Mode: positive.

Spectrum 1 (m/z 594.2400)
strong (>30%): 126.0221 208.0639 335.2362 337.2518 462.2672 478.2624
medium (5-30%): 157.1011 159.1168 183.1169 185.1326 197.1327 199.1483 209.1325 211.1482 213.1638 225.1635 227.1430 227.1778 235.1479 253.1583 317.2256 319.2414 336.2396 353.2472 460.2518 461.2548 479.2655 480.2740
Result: Ion formula probably C26H44NO10S2+. Likely class: Steroids and steroid derivatives. (p = 0.64). Observed at 175 s.
Peak assignments: 126.0221 = C2H8NO3S+; 157.1011 = C12H13+; 159.1168 = C12H15+; 183.1169 = C14H15+; 185.1326 = C14H17+; 197.1327 = C15H17+; 199.1483 = C15H19+; 208.0639 = C7H14NO4S+; 209.1325 = C16H17+; 211.1482 = C16H19+; 213.1638 = C16H21+; 225.1635 = C17H21+; 227.1430 = C16H19O+; 227.1778 = C17H23+; 235.1479 = C18H19+; 253.1583 = C18H21O+; 317.2256 = C24H29+; 319.2414 = C24H31+; 335.2362 = C24H31O+; 337.2518 = C24H33O+; 353.2472 = C24H33O2+
Ranked candidates for C26H43NO10S2 [M+H]+: CC(CCC(=O)NCCS(=O)(=O)O)C1CCC2C3C(O)C=C4CC(OS(=O)(=O)O)CCC4(C)C3CC(O)C12C, p=0.30; none of these, p=0.70

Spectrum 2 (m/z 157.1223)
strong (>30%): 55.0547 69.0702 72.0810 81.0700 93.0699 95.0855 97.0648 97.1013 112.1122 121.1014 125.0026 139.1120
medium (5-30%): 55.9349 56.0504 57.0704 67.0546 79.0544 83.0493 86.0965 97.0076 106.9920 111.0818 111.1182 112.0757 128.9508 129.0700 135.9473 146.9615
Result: Neutral losses: H2O to 139.1120, 2 H2O to 121.1014, C2H4O2 to 97.1013. Small ions: 112.1122 C7H14N+, 97.1013 C7H13+, 95.0855 C7H11+, 86.0965 C5H12N+, 81.0700 C6H9+, 69.0702 C5H9+, 67.0546 C5H7+, 57.0704 C4H9+, 55.0547 C4H7+. No confident formula. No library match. Observed at 174 s.

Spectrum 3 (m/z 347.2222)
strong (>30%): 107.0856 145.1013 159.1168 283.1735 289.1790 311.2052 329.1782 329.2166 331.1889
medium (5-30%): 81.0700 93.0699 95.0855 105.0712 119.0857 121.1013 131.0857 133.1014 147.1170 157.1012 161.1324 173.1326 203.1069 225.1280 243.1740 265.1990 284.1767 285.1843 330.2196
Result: C21H31O4+; most likely C21H30O4 as [M+H]+. No structure assigned. (p = 0.81). Observed at 175 s.
Peak assignments: 81.0700 = C6H9+; 93.0699 = C7H9+; 95.0855 = C7H11+; 107.0856 = C8H11+; 119.0857 = C9H11+; 121.1013 = C9H13+; 131.0857 = C10H11+; 133.1014 = C10H13+; 145.1013 = C11H13+; 147.1170 = C11H15+; 157.1012 = C12H13+; 159.1168 = C12H15+; 161.1324 = C12H17+; 173.1326 = C13H17+; 203.1069 = C13H15O2+; 243.1740 = C17H23O+; 285.1843 = C19H25O2+ loss of C2H6O2; 289.1790 = C18H25O3+ loss of C3H6O; 331.1889 = C20H27O4+ loss of CH4

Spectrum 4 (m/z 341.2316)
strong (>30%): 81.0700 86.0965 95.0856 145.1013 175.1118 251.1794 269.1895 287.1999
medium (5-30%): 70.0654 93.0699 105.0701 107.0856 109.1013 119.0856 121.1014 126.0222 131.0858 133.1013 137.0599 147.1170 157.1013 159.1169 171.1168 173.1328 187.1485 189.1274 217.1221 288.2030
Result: Neutral losses: 3 H2O to 287.1999. Small ions: 173.1328 C13H17+, 171.1168 C13H15+, 159.1169 C12H15+, 157.1013 C12H13+, 147.1170 C11H15+, 145.1013 C11H13+, 133.1013 C10H13+, 131.0858 C10H11+, 121.1014 C9H13+, 119.0856 C9H11+, 109.1013 C8H13+, 107.0856 C8H11+, 105.0701 C8H9+, 95.0856 C7H11+, 93.0699 C7H9+, 86.0965 C5H12N+, 81.0700 C6H9+, 70.0654 C4H8N+. No confident formula. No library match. Observed at 170 s.

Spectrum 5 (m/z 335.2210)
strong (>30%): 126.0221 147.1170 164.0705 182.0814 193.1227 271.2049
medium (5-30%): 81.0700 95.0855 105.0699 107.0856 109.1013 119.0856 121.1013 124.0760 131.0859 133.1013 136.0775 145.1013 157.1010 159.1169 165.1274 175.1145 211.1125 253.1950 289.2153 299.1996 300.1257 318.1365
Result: Neutral losses: 2 H2O to 299.1996, CH2O2 to 289.2153, CH2O2 + H2O to 271.2049. Small ions: 159.1169 C12H15+, 157.1010 C12H13+, 147.1170 C11H15+, 145.1013 C11H13+, 133.1013 C10H13+, 131.0859 C10H11+, 121.1013 C9H13+, 119.0856 C9H11+, 109.1013 C8H13+, 107.0856 C8H11+, 105.0699 C8H9+, 95.0855 C7H11+, 81.0700 C6H9+. No confident formula. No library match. Observed at 168 s.

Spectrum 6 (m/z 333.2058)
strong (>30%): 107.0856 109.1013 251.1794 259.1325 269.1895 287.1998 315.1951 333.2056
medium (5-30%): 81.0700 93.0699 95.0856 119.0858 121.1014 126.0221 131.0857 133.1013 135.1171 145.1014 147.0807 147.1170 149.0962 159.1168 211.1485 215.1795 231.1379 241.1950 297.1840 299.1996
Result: Neutral losses: H2O to 315.1951, 2 H2O to 297.1840, CH2O2 to 287.1998, CH2O2 + H2O to 269.1895. Small ions: 159.1168 C12H15+, 147.1170 C11H15+, 145.1014 C11H13+, 135.1171 C10H15+, 133.1013 C10H13+, 131.0857 C10H11+, 121.1014 C9H13+, 119.0858 C9H11+, 109.1013 C8H13+, 107.0856 C8H11+, 95.0856 C7H11+, 93.0699 C7H9+, 81.0700 C6H9+. No confident formula. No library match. Observed at 180 s.

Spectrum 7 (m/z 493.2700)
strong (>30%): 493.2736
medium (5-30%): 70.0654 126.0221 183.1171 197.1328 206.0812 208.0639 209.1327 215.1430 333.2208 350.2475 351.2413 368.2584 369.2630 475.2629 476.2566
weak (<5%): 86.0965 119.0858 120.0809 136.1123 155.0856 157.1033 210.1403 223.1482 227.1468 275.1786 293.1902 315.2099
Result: Candidate ion formulas, none certain: C29H37N2O5+ (score 0.82, explains 88%); C26H41N2O5S+ (score 0.18, explains 96%). Top candidate: [M+H]+ of C29H36N2O5. Under C29H37N2O5+: fragment formulas: 475.2629 C29H35N2O4+, 368.2584 C24H34NO2+, 351.2413 C23H31N2O+, 350.2475 C24H32NO+, 333.2208 C24H29O+, 315.2099 C24H27+, 293.1902 C21H25O+, 275.1786 C21H23+, 223.1482 C17H19+, 215.1430 C15H19O+, 209.1327 C16H17+, 206.0812 C11H12NO3+, 197.1328 C15H17+, 183.1171 C14H15+, 155.0856 C12H11+, 136.1123 C9H14N+, 120.0809 C8H10N+, 119.0858 C9H11+, 86.0965 C5H12N+, 70.0654 C4H8N+. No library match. Observed at 172 s.

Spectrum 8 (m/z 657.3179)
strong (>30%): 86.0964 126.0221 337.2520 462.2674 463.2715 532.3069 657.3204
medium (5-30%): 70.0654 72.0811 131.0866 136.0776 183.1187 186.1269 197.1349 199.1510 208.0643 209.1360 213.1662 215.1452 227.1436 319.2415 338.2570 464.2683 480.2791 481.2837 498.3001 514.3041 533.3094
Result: Neutral losses: C6H8O6 to 481.2837. Small ions: 131.0866 C10H11+, 86.0964 C5H12N+, 72.0811 C4H10N+, 70.0654 C4H8N+. No confident formula. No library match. Observed at 177 s.

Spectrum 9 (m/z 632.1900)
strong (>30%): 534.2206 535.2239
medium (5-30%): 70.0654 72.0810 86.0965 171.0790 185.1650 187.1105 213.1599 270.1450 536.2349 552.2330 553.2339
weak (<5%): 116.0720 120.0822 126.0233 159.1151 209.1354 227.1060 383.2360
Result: Neutral losses: SO3 to 552.2330. Small ions: 86.0965 C5H12N+, 72.0810 C4H10N+, 70.0654 C4H8N+. No confident formula. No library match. Observed at 171 s.

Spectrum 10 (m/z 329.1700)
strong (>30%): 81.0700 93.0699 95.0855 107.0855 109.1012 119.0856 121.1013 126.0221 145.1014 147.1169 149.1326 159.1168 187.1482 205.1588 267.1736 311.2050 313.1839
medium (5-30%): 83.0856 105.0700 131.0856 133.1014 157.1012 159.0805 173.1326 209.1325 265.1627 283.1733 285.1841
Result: Small ions: 173.1326 C13H17+, 159.1168 C12H15+, 157.1012 C12H13+, 149.1326 C11H17+, 147.1169 C11H15+, 145.1014 C11H13+, 133.1014 C10H13+, 131.0856 C10H11+, 121.1013 C9H13+, 119.0856 C9H11+, 109.1012 C8H13+, 107.0855 C8H11+, 105.0700 C8H9+, 95.0855 C7H11+, 93.0699 C7H9+, 83.0856 C6H11+, 81.0700 C6H9+. Candidate ion formulas, none certain: C15H25N2O6+ (score 0.17, explains 82%). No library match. Observed at 178 s.

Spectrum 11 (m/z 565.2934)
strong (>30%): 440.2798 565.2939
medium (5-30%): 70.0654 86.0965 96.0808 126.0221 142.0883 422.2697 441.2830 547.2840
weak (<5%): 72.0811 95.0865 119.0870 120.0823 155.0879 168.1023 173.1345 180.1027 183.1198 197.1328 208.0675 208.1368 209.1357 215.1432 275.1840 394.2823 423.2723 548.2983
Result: Neutral losses: H2O to 547.2840. Small ions: 96.0808 C6H10N+, 86.0965 C5H12N+, 72.0811 C4H10N+, 70.0654 C4H8N+. Candidate ion formulas, none certain: C29H45N2O7S+ (score 0.34, explains 95%). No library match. Observed at 169 s.

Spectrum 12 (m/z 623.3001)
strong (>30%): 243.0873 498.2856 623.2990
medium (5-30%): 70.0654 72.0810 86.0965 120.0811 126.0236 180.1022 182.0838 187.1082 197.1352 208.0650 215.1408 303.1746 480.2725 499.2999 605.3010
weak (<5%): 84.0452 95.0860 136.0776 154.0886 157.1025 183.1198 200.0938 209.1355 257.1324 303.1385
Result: Small ions: 120.0811 C8H10N+, 95.0860 C7H11+, 86.0965 C5H12N+, 84.0452 C4H6NO+, 72.0810 C4H10N+, 70.0654 C4H8N+. No confident formula. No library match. Observed at 167 s.

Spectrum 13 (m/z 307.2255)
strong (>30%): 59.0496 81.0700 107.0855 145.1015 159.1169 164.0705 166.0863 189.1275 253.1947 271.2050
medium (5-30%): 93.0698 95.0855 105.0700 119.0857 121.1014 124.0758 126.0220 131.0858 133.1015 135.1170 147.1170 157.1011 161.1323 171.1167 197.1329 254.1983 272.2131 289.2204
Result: Neutral losses: 2 H2O to 271.2050, 3 H2O to 253.1947. Small ions: 161.1323 C12H17+, 159.1169 C12H15+, 147.1170 C11H15+, 145.1015 C11H13+, 135.1170 C10H15+, 133.1015 C10H13+, 131.0858 C10H11+, 121.1014 C9H13+, 119.0857 C9H11+, 107.0855 C8H11+, 105.0700 C8H9+, 95.0855 C7H11+, 93.0698 C7H9+, 81.0700 C6H9+, 59.0496 C3H7O+. No confident formula. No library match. Observed at 172 s.

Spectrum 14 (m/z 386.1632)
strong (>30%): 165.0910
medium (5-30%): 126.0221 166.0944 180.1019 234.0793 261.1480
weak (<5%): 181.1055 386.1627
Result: [M+H]+ of C18H27NO6S; best candidate, uncertain: alpha-CEHC taurine, Cc1c(C)c2c(c(C)c1O)CCC(C)(CCC(=O)NCCS(=O)(=O)O)O2. (p = 0.66). Observed at 173 s.
Peak assignments: 126.0221 = C2H8NO3S+; 165.0910 = C10H13O2+; 180.1019 = C10H14NO2+; 234.0793 = C9H16NO4S+; 261.1480 = C16H21O3+; 386.1627 = C18H28NO6S+ precursor
Ranked candidates for C18H27NO6S [M+H]+: alpha-CEHC taurine, Cc1c(C)c2c(c(C)c1O)CCC(C)(CCC(=O)NCCS(=O)(=O)O)O2, p=0.66; none of these, p=0.34

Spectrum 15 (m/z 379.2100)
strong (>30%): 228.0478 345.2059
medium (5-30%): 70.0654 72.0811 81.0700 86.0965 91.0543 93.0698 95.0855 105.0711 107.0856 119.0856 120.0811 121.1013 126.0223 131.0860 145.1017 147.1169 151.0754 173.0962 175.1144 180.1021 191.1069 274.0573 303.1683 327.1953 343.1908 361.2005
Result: Neutral losses: H2O to 361.2005, 2 H2O to 343.1908. Small ions: 147.1169 C11H15+, 145.1017 C11H13+, 131.0860 C10H11+, 121.1013 C9H13+, 120.0811 C8H10N+, 119.0856 C9H11+, 107.0856 C8H11+, 105.0711 C8H9+, 95.0855 C7H11+, 93.0698 C7H9+, 91.0543 C7H7+, 86.0965 C5H12N+, 81.0700 C6H9+, 72.0811 C4H10N+, 70.0654 C4H8N+. No confident formula. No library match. Observed at 179 s.

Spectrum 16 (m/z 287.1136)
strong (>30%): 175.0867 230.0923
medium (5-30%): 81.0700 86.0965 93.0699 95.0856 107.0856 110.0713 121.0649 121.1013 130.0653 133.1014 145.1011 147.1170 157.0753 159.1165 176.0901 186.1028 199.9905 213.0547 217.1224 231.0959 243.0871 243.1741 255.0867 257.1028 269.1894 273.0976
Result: Ion formula probably C14H15N4O3+. (p = 0.88). Observed at 167 s.
Peak assignments: 81.0700 = C6H9+; 93.0699 = C7H9+; 95.0856 = C7H11+; 107.0856 = C8H11+; 110.0713 = C5H8N3+; 121.0649 = C8H9O+; 130.0653 = C9H8N+; 133.1014 = C10H13+; 145.1011 = C11H13+; 147.1170 = C11H15+; 157.0753 = C10H9N2+; 159.1165 = C12H15+; 175.0867 = C10H11N2O+; 186.1028 = C11H12N3+; 230.0923 = C12H12N3O2+ loss of C2H3NO; 243.0871 = C12H11N4O2+ loss of C2H4O; 255.0867 = C13H11N4O2+ loss of CH4O; 257.1028 = C13H13N4O2+ loss of CH2O; 273.0976 = C13H13N4O3+ loss of CH2

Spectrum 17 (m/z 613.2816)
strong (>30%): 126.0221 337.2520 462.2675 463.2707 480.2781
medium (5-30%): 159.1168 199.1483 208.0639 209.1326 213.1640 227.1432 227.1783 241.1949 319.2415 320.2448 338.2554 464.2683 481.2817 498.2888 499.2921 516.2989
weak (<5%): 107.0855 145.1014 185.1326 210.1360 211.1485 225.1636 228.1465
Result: Tentatively 3-Sulfocholyltaurine, CC(CCC(=O)NCCS(=O)(=O)O)C1CCC2C3C(O)CC4CC(OS(=O)(=O)O)CCC4(C)C3CC(O)C12C or a related isomer (C26H45NO10S2, [M+NH4]+). (p = 0.52). Observed at 177 s.
Peak assignments: 126.0221 = C2H8NO3S+; 159.1168 = C12H15+; 199.1483 = C15H19+; 208.0639 = C7H14NO4S+; 211.1485 = C16H19+; 213.1640 = C16H21+; 225.1636 = C17H21+; 227.1432 = C16H19O+; 227.1783 = C17H23+; 241.1949 = C18H25+; 464.2683 = C22H42NO7S+; 498.2888 = C23H48NO6S2+; 516.2989 = C26H46NO7S+ loss of H3NO3S
Ranked candidates for C26H45NO10S2 [M+NH4]+: 3-Sulfocholyltaurine, CC(CCC(=O)NCCS(=O)(=O)O)C1CCC2C3C(O)CC4CC(OS(=O)(=O)O)CCC4(C)C3CC(O)C12C, p=0.28; CC(CCC(=O)NCCS(=O)(=O)O)C1CCC2C3C(OS(=O)(=O)O)CC4CC(O)CCC4(C)C3CC(O)C12C, p=0.14; CC(CCC(=O)NCCS(=O)(=O)O)C1CCC2C3C(O)CC4CC(O)CCC4(C)C3CC(OS(=O)(=O)O)C12C (in silico), p=0.03; none of these, p=0.55

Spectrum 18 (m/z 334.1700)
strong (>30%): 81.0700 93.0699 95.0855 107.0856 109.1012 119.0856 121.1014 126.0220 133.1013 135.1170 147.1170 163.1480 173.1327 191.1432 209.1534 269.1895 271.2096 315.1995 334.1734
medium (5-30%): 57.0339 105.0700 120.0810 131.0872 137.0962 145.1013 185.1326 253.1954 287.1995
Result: A weak lead: FA 13:2;O amide of taurine, C15H27NO5S, [M+H]+. (p = 0.54). Observed at 173 s.
Peak assignments: 57.0339 = C3H5O+; 81.0700 = C6H9+; 93.0699 = C7H9+; 95.0855 = C7H11+; 105.0700 = C8H9+; 107.0856 = C8H11+; 109.1012 = C8H13+; 119.0856 = C9H11+; 120.0810 = C8H10N+; 121.1014 = C9H13+; 126.0220 = C2H8NO3S+; 133.1013 = C10H13+; 135.1170 = C10H15+; 137.0962 = C9H13O+; 145.1013 = C11H13+; 147.1170 = C11H15+; 163.1480 = C12H19+; 173.1327 = C13H17+; 185.1326 = C14H17+; 191.1432 = C13H19O+; 209.1534 = C13H21O2+

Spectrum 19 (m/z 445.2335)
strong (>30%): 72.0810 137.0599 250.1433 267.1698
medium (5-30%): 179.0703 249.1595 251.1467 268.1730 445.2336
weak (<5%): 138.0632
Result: [M+H]+ of C24H32N2O6; best candidate, uncertain: JBIR-94, COc1cc(CCC(=O)NCCCCNC(=O)CCc2ccc(O)c(OC)c2)ccc1O. (p = 0.70). Observed at 174 s.
Peak assignments: 72.0810 = C4H10N+; 137.0599 = C8H9O2+; 179.0703 = C10H11O3+; 249.1595 = C14H21N2O2+; 250.1433 = C14H20NO3+; 267.1698 = C14H23N2O3+; 445.2336 = C24H33N2O6+ precursor
Ranked candidates for C24H32N2O6 [M+H]+: JBIR-94, COc1cc(CCC(=O)NCCCCNC(=O)CCc2ccc(O)c(OC)c2)ccc1O, p=0.70; none of these, p=0.30

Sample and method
Organism: Mus musculus
MS platform: Q Exactive
Treatment: air (control)
Genotype: Ldlr knockout
Medium: high-fat diet
Health: healthy
Time: age 13 weeks
Material: feces
Method: RPLC positive mode Q Exactive
Study: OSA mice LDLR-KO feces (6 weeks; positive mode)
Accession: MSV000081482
